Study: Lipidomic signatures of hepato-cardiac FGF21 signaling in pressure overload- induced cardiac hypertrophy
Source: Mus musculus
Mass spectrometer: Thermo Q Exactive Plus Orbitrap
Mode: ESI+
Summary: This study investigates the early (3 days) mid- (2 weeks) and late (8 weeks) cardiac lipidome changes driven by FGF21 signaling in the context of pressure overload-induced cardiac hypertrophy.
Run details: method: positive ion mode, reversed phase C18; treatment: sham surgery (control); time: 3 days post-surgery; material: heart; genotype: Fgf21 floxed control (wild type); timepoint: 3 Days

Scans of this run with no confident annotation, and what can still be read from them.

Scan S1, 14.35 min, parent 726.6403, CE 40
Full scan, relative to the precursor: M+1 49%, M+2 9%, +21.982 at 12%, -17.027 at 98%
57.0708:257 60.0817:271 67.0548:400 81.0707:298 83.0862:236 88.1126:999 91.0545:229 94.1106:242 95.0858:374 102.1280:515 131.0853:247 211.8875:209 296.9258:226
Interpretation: Best ion formula, uncertain: C47H84NO4+. This spectrum alone may not be enough to confirm it.

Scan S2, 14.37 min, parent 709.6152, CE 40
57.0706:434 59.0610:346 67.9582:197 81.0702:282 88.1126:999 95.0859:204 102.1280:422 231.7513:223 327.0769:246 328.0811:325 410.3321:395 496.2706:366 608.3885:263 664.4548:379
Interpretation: Composition C43H82NO6+; not identified further. The selected precursor is its M+1 isotope peak. The spectrum may be mixed.

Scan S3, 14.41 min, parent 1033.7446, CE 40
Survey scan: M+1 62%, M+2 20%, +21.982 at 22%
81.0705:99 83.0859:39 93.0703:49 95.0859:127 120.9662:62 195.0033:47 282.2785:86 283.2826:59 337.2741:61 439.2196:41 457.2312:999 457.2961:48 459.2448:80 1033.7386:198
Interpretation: By mass alone: 95.0859 C7H11+, 81.0705 C6H9+.

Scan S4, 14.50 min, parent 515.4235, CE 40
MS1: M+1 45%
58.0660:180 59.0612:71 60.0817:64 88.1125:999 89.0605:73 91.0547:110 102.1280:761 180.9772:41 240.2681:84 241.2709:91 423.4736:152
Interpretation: By mass alone: 102.1280 C6H16N+, 91.0547 C7H7+, 89.0605 C4H9O2+, 88.1125 C5H14N+, 60.0817 C3H10N+, 59.0612 C2H7N2+, 58.0660 C3H8N+. Ranked ion formulas (unconfirmed): C29H59N2O3S+ (81% of fragment height).

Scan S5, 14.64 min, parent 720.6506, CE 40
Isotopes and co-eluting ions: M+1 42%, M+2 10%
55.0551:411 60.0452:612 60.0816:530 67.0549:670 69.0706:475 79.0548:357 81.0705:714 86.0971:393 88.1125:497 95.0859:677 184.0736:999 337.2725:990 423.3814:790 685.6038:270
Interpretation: By mass alone: 95.0859 C7H11+, 88.1125 C5H14N+, 81.0705 C6H9+, 69.0706 C5H9+, 67.0549 C5H7+, 60.0816 C3H10N+, 60.0452 C2H6NO+, 55.0551 C4H7+.

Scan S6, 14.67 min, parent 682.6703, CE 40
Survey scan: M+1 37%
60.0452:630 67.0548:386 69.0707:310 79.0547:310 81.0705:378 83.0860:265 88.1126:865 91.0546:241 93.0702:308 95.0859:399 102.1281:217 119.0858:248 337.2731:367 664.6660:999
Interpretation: By mass alone: 95.0859 C7H11+, 93.0702 C7H9+, 88.1126 C5H14N+, 81.0705 C6H9+, 79.0547 C6H7+, 69.0707 C5H9+, 67.0548 C5H7+, 60.0452 C2H6NO+. Ranked ion formulas (unconfirmed): C43H88NO4+ (89% of fragment height).

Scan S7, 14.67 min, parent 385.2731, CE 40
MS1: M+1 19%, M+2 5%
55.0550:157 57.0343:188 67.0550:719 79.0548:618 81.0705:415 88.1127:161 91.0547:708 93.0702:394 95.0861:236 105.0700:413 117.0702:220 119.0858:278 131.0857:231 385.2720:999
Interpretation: By mass alone: 119.0858 C9H11+, 105.0700 C8H9+, 95.0861 C7H11+, 93.0702 C7H9+, 91.0547 C7H7+, 81.0705 C6H9+, 79.0548 C6H7+, 67.0550 C5H7+. Commonly read as 91.0547 (benzyl or tropylium), though other structures fit.

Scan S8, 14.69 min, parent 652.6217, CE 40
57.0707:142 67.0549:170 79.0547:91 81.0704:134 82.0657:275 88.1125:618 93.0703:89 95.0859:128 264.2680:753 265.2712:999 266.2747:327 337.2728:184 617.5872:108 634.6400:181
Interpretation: Composition C41H82NO4+; not identified further. The spectrum may be mixed.

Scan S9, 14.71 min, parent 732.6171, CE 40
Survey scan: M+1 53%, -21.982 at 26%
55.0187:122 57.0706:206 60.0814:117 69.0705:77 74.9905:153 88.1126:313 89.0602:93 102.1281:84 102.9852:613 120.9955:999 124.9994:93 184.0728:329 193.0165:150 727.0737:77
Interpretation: By mass alone: 102.1281 C6H16N+, 89.0602 C4H9O2+, 88.1126 C5H14N+, 69.0705 C5H9+, 60.0814 C3H10N+, 57.0706 C4H9+, 55.0187 C3H3O+. Ranked ion formulas (unconfirmed): C42H86NO6S+ (86% of fragment height).

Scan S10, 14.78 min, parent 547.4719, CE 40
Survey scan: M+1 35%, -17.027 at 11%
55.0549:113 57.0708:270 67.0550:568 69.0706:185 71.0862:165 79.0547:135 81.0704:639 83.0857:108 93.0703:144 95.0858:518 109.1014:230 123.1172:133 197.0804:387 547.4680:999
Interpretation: By mass alone: 109.1014 C8H13+, 95.0858 C7H11+, 93.0703 C7H9+, 81.0704 C6H9+, 71.0862 C5H11+, 69.0706 C5H9+, 67.0550 C5H7+, 57.0708 C4H9+.

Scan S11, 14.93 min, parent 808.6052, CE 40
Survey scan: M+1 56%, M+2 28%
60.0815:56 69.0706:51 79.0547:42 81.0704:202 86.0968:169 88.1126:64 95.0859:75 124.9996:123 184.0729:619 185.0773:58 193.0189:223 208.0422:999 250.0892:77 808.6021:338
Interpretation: By mass alone: 95.0859 C7H11+, 88.1126 C5H14N+, 86.0968 C5H12N+, 81.0704 C6H9+, 69.0706 C5H9+, 60.0815 C3H10N+.

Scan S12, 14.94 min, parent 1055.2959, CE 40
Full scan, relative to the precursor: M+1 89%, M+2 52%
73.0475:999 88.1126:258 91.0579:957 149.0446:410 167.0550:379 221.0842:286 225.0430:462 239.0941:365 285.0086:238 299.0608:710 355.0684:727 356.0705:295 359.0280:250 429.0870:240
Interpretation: By mass alone: 88.1126 C5H14N+.

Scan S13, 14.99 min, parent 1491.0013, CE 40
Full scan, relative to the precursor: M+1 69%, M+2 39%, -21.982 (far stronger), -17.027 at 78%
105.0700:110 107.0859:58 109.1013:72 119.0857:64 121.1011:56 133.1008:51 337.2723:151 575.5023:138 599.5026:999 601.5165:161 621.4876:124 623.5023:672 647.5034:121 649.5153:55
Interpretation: Composition C81H147NNaO17P2+; not identified further. Another ion of the same compound would help confirm this. Much of the strong signal is not assigned to this ion.

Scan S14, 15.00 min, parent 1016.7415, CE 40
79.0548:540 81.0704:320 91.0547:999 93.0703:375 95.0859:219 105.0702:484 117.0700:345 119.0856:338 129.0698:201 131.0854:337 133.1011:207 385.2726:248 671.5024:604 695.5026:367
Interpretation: By mass alone: 131.0854 C10H11+, 119.0856 C9H11+, 117.0700 C9H9+, 105.0702 C8H9+, 93.0703 C7H9+, 91.0547 C7H7+, 81.0704 C6H9+, 79.0548 C6H7+. Commonly read as 91.0547 (benzyl or tropylium), though other structures fit. The spectrum may be mixed.

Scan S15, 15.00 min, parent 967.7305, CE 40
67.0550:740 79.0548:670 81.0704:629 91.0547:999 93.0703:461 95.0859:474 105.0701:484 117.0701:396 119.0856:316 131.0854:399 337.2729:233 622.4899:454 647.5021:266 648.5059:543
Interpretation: By mass alone: 131.0854 C10H11+, 105.0701 C8H9+, 95.0859 C7H11+, 93.0703 C7H9+, 91.0547 C7H7+, 81.0704 C6H9+, 79.0548 C6H7+, 67.0550 C5H7+. Commonly read as 91.0547 (benzyl or tropylium), though other structures fit. The spectrum may be mixed.
